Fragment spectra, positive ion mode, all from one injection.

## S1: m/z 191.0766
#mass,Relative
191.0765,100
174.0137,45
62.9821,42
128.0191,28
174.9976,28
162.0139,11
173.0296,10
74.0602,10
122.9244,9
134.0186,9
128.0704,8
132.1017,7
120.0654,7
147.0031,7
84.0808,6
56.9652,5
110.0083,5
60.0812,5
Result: Fragments with one fitting formula: 120.0654 C4H10NO3+. Elutes at 0.3 min.

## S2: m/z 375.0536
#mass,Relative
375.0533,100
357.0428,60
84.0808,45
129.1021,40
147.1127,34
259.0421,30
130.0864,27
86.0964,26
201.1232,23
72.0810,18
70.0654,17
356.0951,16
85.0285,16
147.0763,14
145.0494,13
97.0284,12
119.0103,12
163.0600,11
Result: Precursor loses H2O to 357.0428. Fragments with one fitting formula: 147.1127 C6H15N2O2+, 147.0763 C5H11N2O3+, 130.0864 C6H12NO2+, 86.0964 C5H12N+, 85.0285 C4H5O2+, 84.0808 C5H10N+, 72.0810 C4H10N+, 70.0654 C4H8N+. Elutes at 0.3 min.

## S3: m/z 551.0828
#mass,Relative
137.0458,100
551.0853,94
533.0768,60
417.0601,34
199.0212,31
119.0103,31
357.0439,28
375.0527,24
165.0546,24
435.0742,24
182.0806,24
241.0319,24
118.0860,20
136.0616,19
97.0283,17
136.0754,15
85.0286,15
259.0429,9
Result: Precursor loses C6H8O6 to 375.0527. Fragments with one fitting formula: 118.0860 C5H12NO2+, 85.0286 C4H5O2+. Elutes at 0.3 min.

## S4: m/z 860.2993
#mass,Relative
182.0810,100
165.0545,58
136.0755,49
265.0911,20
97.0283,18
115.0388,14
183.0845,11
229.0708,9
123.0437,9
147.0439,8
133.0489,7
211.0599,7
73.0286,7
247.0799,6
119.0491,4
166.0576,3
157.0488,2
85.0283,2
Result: Fragments with one fitting formula: 115.0388 C5H7O3+, 73.0286 C3H5O2+. Elutes at 0.4 min.

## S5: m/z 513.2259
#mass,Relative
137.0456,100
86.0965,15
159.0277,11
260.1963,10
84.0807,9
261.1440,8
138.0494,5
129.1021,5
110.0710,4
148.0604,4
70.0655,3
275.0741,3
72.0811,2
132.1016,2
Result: Fragments with one fitting formula: 86.0965 C5H12N+, 84.0807 C5H10N+. Elutes at 0.4 min.

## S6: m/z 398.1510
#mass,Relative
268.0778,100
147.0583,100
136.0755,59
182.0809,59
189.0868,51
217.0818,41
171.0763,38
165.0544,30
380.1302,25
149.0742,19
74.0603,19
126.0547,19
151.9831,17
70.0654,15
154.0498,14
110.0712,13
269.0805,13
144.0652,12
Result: Fragments with one fitting formula: 144.0652 C6H10NO3+, 74.0603 C3H8NO+, 70.0654 C4H8N+. Elutes at 0.6 min.

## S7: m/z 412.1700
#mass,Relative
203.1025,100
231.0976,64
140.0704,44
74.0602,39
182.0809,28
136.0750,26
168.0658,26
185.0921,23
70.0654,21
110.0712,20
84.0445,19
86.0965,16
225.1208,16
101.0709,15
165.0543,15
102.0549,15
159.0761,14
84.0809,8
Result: Tentatively Thr-Glu-Tyr, CC(O)C(N)C(=O)NC(CCC(=O)O)C(=O)NC(Cc1ccc(O)cc1)C(=O)O or a related isomer (C18H25N3O8, [M+H]+). Elutes at 0.7 min.
Peaks:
m/z 231.0976 C9H15N2O5+
m/z 203.1025 C8H15N2O4+
m/z 185.0921 C8H13N2O3+
m/z 182.0809 C9H12NO3+
m/z 168.0658 C8H10NO3+
m/z 165.0543 C9H9O3+
m/z 159.0761 C6H11N2O3+
m/z 140.0704 C7H10NO2+
m/z 136.0750 C8H10NO+
m/z 110.0712 C5H8N3+
m/z 102.0549 C4H8NO2+
m/z 101.0709 C4H9N2O+
m/z 86.0965 C5H12N+
m/z 84.0809 C5H10N+
m/z 84.0445 C4H6NO+
m/z 74.0602 C3H8NO+
m/z 70.0654 C4H8N+
Chance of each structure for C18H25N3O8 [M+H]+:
Thr-Glu-Tyr, CC(O)C(N)C(=O)NC(CCC(=O)O)C(=O)NC(Cc1ccc(O)cc1)C(=O)O 40%
Glu-Thr-Tyr, CC(O)C(NC(=O)C(N)CCC(=O)O)C(=O)NC(Cc1ccc(O)cc1)C(=O)O 4%
something else 56%

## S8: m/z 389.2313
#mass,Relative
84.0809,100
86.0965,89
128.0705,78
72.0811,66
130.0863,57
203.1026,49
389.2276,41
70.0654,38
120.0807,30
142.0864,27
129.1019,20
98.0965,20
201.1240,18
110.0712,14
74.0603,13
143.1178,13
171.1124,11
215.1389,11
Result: Fragments with one fitting formula: 142.0864 C7H12NO2+, 130.0863 C6H12NO2+, 120.0807 C8H10N+, 98.0965 C6H12N+, 86.0965 C5H12N+, 84.0809 C5H10N+, 74.0603 C3H8NO+, 72.0811 C4H10N+, 70.0654 C4H8N+. Elutes at 1.7 min.

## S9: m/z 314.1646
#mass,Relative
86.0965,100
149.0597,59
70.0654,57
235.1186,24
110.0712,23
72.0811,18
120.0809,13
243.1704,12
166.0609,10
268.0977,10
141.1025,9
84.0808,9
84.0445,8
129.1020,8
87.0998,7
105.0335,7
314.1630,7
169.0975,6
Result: Tentative formulas, best first: C13H24N5O2S+, score 0.08. Fragments with one fitting formula: 141.1025 C7H13N2O+, 120.0809 C8H10N+, 86.0965 C5H12N+, 84.0808 C5H10N+, 84.0445 C4H6NO+, 72.0811 C4H10N+, 70.0654 C4H8N+. Elutes at 2.1 min.

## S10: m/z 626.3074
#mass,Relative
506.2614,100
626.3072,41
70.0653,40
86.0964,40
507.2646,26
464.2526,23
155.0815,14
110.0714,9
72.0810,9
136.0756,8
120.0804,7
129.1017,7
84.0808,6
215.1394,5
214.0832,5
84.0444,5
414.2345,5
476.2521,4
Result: Precursor loses C6H10O5 to 464.2526. Fragments with one fitting formula: 120.0804 C8H10N+, 86.0964 C5H12N+, 84.0808 C5H10N+, 72.0810 C4H10N+, 70.0653 C4H8N+. Elutes at 2.3 min.

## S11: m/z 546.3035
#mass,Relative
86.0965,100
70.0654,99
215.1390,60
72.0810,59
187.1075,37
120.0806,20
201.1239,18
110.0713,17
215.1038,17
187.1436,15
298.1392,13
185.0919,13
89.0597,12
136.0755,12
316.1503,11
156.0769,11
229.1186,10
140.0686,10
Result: Fragments with one fitting formula: 120.0806 C8H10N+, 89.0597 C4H9O2+, 86.0965 C5H12N+, 72.0810 C4H10N+, 70.0654 C4H8N+. Elutes at 2.4 min.

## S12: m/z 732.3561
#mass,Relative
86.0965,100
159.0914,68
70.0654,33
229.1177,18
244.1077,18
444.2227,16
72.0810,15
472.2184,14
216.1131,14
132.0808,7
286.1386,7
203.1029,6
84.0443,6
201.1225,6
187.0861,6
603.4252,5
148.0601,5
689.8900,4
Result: Fragments with one fitting formula: 159.0914 C10H11N2+, 132.0808 C9H10N+, 86.0965 C5H12N+, 84.0443 C4H6NO+, 72.0810 C4H10N+, 70.0654 C4H8N+. Elutes at 2.7 min.

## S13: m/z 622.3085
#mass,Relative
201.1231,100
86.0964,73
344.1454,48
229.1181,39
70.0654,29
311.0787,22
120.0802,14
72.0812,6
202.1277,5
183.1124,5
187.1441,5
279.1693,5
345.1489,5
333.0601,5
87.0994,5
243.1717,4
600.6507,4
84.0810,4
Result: Likely formula C29H43N5O10 ([M+H]+, ion C29H44N5O10+). Elutes at 3.1 min.
Peaks:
m/z 344.1454 C14H22N3O7+
m/z 279.1693 C15H23N2O3+
m/z 229.1181 C10H17N2O4+
m/z 201.1231 C9H17N2O3+
m/z 187.1441 C9H19N2O2+
m/z 183.1124 C9H15N2O2+
m/z 120.0802 C8H10N+
m/z 86.0964 C5H12N+
m/z 72.0812 C4H10N+
m/z 70.0654 C4H8N+

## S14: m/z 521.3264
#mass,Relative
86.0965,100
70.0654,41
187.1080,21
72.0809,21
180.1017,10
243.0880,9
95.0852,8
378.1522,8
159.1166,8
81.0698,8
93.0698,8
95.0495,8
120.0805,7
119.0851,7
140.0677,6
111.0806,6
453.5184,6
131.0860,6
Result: Fragments with one fitting formula: 159.1166 C12H15+, 131.0860 C10H11+, 120.0805 C8H10N+, 119.0851 C9H11+, 111.0806 C7H11O+, 95.0852 C7H11+, 95.0495 C6H7O+, 93.0698 C7H9+, 86.0965 C5H12N+, 81.0698 C6H9+, 72.0809 C4H10N+, 70.0654 C4H8N+. Elutes at 3.3 min.

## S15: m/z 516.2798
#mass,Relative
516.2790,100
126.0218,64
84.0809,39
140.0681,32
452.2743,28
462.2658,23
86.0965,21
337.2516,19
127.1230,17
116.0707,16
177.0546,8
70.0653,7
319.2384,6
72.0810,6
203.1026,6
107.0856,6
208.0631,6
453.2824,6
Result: Fragments with one fitting formula: 127.1230 C7H15N2+, 116.0707 C5H10NO2+, 107.0856 C8H11+, 86.0965 C5H12N+, 84.0809 C5H10N+, 72.0810 C4H10N+, 70.0653 C4H8N+. Elutes at 3.4 min.

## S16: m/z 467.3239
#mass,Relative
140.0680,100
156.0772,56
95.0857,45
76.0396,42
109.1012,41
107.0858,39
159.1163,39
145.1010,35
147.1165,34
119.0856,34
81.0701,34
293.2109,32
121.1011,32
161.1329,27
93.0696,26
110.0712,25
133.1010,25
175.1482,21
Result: Fragments with one fitting formula: 161.1329 C12H17+, 159.1163 C12H15+, 147.1165 C11H15+, 145.1010 C11H13+, 133.1010 C10H13+, 121.1011 C9H13+, 119.0856 C9H11+, 109.1012 C8H13+, 107.0858 C8H11+, 95.0857 C7H11+, 93.0696 C7H9+, 81.0701 C6H9+, 76.0396 C2H6NO2+. Elutes at 3.6 min.

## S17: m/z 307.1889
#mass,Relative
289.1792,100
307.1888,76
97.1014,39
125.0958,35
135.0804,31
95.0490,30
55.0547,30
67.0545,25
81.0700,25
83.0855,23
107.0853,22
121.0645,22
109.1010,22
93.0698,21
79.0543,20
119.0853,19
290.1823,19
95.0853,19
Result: Tentatively the lipid FA 18:5;O2 (C18H26O4, [M+H]+). Elutes at 3.6 min.
Peaks:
m/z 307.1888 precursor
m/z 289.1792 C18H25O3+ (H2O lost)
m/z 135.0804 C9H11O+
m/z 125.0958 C8H13O+
m/z 121.0645 C8H9O+
m/z 119.0853 C9H11+
m/z 109.1010 C8H13+
m/z 107.0853 C8H11+
m/z 97.1014 C7H13+
m/z 95.0853 C7H11+
m/z 95.0490 C6H7O+
m/z 93.0698 C7H9+
m/z 83.0855 C6H11+
m/z 81.0700 C6H9+
m/z 79.0543 C6H7+
m/z 67.0545 C5H7+
m/z 55.0547 C4H7+

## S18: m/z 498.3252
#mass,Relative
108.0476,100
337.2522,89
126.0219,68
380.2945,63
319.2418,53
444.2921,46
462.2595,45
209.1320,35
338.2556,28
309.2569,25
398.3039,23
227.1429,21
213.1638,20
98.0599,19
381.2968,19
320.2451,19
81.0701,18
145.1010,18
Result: [M+H]+ of C27H47NO5S; best candidate, uncertain: CC(CCC(=O)NCCS(C)=O)C1CCC2C3C(O)CC4CC(O)CCC4(C)C3CC(O)C12C. Class: Steroids and steroid derivatives. Elutes at 3.8 min.
Peaks:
m/z 444.2921 C27H42NO2S+ (3 H2O lost)
m/z 398.3039 C26H40NO2+
m/z 380.2945 C26H38NO+
m/z 337.2522 C24H33O+
m/z 319.2418 C24H31+
m/z 227.1429 C16H19O+
m/z 213.1638 C16H21+
m/z 209.1320 C16H17+
m/z 145.1010 C11H13+
m/z 126.0219 C2H8NO3S+
m/z 108.0476 C3H10NOS+
m/z 98.0599 C5H8NO+
m/z 81.0701 C6H9+
Chance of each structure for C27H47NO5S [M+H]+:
CC(CCC(=O)NCCS(C)=O)C1CCC2C3C(O)CC4CC(O)CCC4(C)C3CC(O)C12C 56%
something else 44%

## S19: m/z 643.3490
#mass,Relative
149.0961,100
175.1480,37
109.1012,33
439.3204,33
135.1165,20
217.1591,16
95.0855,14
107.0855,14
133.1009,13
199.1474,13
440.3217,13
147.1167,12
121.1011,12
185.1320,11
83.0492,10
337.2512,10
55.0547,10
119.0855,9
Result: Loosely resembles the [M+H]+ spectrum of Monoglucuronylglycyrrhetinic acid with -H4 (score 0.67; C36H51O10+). Tentative formulas, best first: C36H51O10+, score 0.15. Fragments with one fitting formula: 147.1167 C11H15+, 135.1165 C10H15+, 133.1009 C10H13+, 121.1011 C9H13+, 119.0855 C9H11+, 109.1012 C8H13+, 107.0855 C8H11+, 95.0855 C7H11+, 55.0547 C4H7+. Elutes at 4.2 min.

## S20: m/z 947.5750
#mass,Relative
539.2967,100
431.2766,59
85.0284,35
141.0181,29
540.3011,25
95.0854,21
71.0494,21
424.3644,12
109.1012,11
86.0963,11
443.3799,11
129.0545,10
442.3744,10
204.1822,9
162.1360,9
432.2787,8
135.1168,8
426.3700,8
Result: Fragments with one fitting formula: 135.1168 C10H15+, 109.1012 C8H13+, 95.0854 C7H11+, 86.0963 C5H12N+, 85.0284 C4H5O2+, 71.0494 C4H7O+. Elutes at 4.4 min.

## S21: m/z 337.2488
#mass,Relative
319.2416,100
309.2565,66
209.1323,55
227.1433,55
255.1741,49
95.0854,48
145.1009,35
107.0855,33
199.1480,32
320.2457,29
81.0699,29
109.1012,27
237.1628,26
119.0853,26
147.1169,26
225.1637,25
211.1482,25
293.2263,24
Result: Fragments with one fitting formula: 147.1169 C11H15+, 145.1009 C11H13+, 119.0853 C9H11+, 109.1012 C8H13+, 107.0855 C8H11+, 95.0854 C7H11+, 81.0699 C6H9+. Elutes at 4.7 min.

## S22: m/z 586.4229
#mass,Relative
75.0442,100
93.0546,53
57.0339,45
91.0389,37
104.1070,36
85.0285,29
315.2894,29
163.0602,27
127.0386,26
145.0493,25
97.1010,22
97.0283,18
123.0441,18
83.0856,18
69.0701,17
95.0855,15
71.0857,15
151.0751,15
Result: Fragments with one fitting formula: 123.0441 C7H7O2+, 104.1070 C5H14NO+, 97.1010 C7H13+, 95.0855 C7H11+, 93.0546 C3H9O3+, 91.0389 C3H7O3+, 85.0285 C4H5O2+, 83.0856 C6H11+, 75.0442 C3H7O2+, 71.0857 C5H11+, 69.0701 C5H9+, 57.0339 C3H5O+. Elutes at 5.1 min.

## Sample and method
Sample origin: Mus musculus
Mass spectrometer: Q Exactive
Run details: method: C18 UHPLC, Q Exactive, positive mode; strain: C57BL/6N; material: feces
Study: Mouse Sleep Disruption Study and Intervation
